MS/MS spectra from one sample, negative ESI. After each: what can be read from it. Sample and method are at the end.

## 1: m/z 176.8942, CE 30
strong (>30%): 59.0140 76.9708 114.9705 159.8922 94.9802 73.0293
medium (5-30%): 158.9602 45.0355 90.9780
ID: Reads as inorganic or metal-containing ion. The spectrum may be mixed. RT = 386 s

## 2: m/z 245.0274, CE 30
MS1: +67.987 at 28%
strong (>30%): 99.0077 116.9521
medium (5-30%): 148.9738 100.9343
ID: Likely formula C6H10O6 ([M-H+HCOONa]-, ion C7H10NaO8-). Another ion of the same compound would help confirm this. RT = 383 s.
Annotated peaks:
- m/z 148.9738 C3HO7- (loss of C4H9NaO)

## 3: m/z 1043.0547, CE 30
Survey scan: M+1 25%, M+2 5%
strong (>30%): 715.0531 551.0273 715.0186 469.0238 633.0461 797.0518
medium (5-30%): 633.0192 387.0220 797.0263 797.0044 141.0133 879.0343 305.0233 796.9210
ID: Probably not a sample metabolite as such: salt cluster ion, C26H39O26Na12-. A better scan would help confirm this. RT = 363 s

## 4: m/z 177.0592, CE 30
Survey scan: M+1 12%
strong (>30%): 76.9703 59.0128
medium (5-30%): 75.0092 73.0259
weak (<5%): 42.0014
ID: Ranked ion formulas (unconfirmed): C7H13O3S- 0.63. Top candidate: [M-H]- of C7H14O3S. Assuming C7H13O3S-: peaks explained: 76.9703 CHO2S-, 75.0092 C2H3O3-, 59.0128 C2H3O2-. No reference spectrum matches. RT = 374 s

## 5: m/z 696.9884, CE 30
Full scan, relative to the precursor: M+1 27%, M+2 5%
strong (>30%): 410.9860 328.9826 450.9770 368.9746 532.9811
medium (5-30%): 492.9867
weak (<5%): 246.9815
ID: Reads as inorganic or metal-containing ion. RT = 361 s

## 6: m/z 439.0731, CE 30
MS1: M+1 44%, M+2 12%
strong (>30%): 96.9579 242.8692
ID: Reads as inorganic or metal-containing ion. A better scan would help confirm this. RT = 408 s

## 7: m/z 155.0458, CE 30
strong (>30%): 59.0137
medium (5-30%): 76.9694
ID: Small ions: 59.0137 C2H3O2-. Ranked ion formulas (unconfirmed): C6H7N2O3- 0.26; C5H12ClO3- 0.15; C4H12O4P- 0.10. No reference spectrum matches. The spectrum may be mixed. RT = 374 s

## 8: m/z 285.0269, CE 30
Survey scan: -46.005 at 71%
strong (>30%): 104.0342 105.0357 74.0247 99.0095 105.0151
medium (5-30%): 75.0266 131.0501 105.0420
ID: Small ions: 104.0342 C3H6NO3-, 99.0095 C4H3O3-, 74.0247 C2H4NO2-. Often a marker: 74.0247 (glycinate); isomers are possible. No formula scored well. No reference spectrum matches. RT = 382 s

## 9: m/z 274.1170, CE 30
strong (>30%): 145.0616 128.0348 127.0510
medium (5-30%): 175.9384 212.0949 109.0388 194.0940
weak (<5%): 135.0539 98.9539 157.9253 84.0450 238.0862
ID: Ranked ion formulas (unconfirmed): C14H16N3O3- 0.09. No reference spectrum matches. RT = 410 s

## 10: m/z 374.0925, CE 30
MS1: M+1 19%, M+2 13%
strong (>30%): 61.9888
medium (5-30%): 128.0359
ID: Ranked ion formulas (unconfirmed): C15H20NO8S- 0.09. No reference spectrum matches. RT = 433 s

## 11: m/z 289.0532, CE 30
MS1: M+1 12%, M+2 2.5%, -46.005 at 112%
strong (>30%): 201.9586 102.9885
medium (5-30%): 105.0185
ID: The ion is C9H14NaO9-. Another ion of the same compound would help confirm this. Some main peaks are unassigned, so the spectrum may be mixed. RT = 379 s

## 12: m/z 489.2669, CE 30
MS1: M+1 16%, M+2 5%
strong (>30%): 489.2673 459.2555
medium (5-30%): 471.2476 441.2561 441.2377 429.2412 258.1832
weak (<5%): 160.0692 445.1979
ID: Likely formula C20H38N6O8 ([M-H]-, ion C20H37N6O8-). RT = 396 s.
Annotated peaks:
- m/z 489.2673 precursor
- m/z 459.2555 C19H35N6O7- (loss of CH2O)
- m/z 429.2412 C18H33N6O6- (loss of C2H4O2)

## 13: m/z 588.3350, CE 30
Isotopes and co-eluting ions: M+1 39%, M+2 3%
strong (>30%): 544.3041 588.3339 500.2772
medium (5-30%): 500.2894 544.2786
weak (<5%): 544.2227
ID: Ranked ion formulas (unconfirmed): C36H46NO6- 0.10. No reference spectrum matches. RT = 397 s

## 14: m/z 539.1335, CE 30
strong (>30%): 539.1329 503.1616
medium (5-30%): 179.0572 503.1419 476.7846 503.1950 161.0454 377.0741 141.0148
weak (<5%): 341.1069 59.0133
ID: [M+Cl]- of C18H32O16; a weak lead is Melezitose, OCC1OC(OC2C(O)C(CO)OC2(CO)OC2OC(CO)C(O)C(O)C2O)C(O)C(O)C1O or something close to it. RT = 428 s.
Annotated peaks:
- m/z 539.1329 precursor
- m/z 503.1616 C18H31O16- (loss of HCl)
- m/z 341.1069 C12H21O11-
- m/z 179.0572 C6H11O6-
- m/z 161.0454 C6H9O5-
- m/z 59.0133 C2H3O2-
Possible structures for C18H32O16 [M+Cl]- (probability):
- Melezitose, OCC1OC(OC2C(O)C(CO)OC2(CO)OC2OC(CO)C(O)C(O)C2O)C(O)C(O)C1O, p=0.52
- none of these, p=0.48

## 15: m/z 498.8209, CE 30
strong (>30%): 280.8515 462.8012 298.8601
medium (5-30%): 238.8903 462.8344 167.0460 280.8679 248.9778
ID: Reads as inorganic or metal-containing ion. A better scan would help confirm this. RT = 412 s

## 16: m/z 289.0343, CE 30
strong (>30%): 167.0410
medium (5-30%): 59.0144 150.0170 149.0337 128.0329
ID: Reads as inorganic or metal-containing ion. A better scan would help confirm this. RT = 364 s

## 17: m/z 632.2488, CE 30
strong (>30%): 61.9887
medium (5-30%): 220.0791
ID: Ranked ion formulas (unconfirmed): C32H42NO10S- 0.12. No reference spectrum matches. RT = 400 s

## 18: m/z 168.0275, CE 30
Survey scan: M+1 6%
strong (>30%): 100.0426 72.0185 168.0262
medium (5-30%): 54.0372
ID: The ion is C5H7NNaO4-. Another ion of the same compound would help confirm this. Some main peaks are unassigned, so the spectrum may be mixed. RT = 379 s

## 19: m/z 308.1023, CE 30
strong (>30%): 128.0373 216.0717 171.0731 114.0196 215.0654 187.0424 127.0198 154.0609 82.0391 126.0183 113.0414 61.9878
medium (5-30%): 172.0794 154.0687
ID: Losses from the precursor: C6H12O6 to 128.0373. Small ions: 114.0196 C4H4NO3-, 82.0391 C3H4N3-. Ranked ion formulas (unconfirmed): C9H18N5O5S- 0.11. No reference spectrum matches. RT = 398 s

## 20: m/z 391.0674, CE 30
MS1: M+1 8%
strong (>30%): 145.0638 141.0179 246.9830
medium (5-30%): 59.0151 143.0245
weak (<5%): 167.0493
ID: Small ions: 59.0151 C2H3O2-. Ranked ion formulas (unconfirmed): C12H16N4O9P- 0.15. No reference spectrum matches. RT = 363 s

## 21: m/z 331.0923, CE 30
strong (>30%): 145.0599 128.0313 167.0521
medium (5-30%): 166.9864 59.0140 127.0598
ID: Ion formula probably C11H15N4O8-. Another ion of the same compound would help confirm this. The spectrum may be mixed. RT = 375 s.
Annotated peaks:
- m/z 145.0599 C5H9N2O3-
- m/z 59.0140 C2H3O2-

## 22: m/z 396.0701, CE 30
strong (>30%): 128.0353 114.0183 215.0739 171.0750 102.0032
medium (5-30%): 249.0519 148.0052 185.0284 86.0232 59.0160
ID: Small ions: 114.0183 C4H4NO3-, 86.0232 C3H4NO2-. No formula scored well. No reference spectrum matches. RT = 427 s

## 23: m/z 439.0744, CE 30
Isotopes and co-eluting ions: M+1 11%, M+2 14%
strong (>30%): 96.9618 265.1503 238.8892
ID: Reads as inorganic or metal-containing ion. RT = 412 s

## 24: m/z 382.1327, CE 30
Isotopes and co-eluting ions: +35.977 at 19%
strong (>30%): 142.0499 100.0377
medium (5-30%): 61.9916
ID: Ion formula probably C14H24NO11-. RT = 416 s.
Annotated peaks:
- m/z 142.0499 C6H8NO3-
Possible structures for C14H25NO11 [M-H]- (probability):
- CC(=O)NC(C=O)C(O)C(OC1OC(O)C(O)C(O)C1CO)C(O)CO, p=0.14
- (2-acetamido-2-deoxy-glucopyranosyl)-(1->2)-fructofuranose, CC(=O)NC1C(OC2(CO)OC(CO)C(O)C2O)OC(CO)C(O)C1O, p=0.04
- none of these, p=0.82

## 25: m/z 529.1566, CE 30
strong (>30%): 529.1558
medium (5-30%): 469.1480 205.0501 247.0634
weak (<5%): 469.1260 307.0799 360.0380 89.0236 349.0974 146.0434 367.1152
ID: Losses from the precursor: C6H12O6 to 349.0974, C12H20O10 to 205.0501. Small ions: 89.0236 C3H5O3-. Often a marker: 89.0236 (lactate); isomers are possible. No formula scored well. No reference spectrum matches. RT = 378 s

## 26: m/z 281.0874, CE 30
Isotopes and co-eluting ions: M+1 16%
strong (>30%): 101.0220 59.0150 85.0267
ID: Ion formula probably C10H17O9-. Some main peaks are unassigned, so the spectrum may be mixed. RT = 380 s

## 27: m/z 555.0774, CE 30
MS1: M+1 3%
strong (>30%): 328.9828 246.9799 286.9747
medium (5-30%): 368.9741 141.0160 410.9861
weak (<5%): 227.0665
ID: Reads as inorganic or metal-containing ion. RT = 364 s

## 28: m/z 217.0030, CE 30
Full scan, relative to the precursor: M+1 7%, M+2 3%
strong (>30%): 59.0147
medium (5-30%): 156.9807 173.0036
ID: Losses from the precursor: C2H4O2 to 156.9807. Small ions: 59.0147 C2H3O2-. Ranked ion formulas (unconfirmed): C5H5N4O4S- 0.63; C4H11O6P2- 0.34. Top candidate: [M-H]- of C5H6N4O4S. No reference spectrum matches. RT = 370 s

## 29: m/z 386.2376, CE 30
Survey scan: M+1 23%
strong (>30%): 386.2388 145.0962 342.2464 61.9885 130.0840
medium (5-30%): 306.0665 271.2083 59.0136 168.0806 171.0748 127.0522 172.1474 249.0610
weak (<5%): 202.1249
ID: Losses from the precursor: CO2 to 342.2464. Small ions: 145.0962 C6H13N2O2-, 59.0136 C2H3O2-. No formula scored well. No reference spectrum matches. RT = 393 s

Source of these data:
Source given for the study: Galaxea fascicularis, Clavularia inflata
Instrument: ABI Sciex 6600 TripleTOF
Method: HILIC, negative mode
Material: whole coral holobiont
Time: 72 h
Treatment: heat stress (33 °C)
Sample: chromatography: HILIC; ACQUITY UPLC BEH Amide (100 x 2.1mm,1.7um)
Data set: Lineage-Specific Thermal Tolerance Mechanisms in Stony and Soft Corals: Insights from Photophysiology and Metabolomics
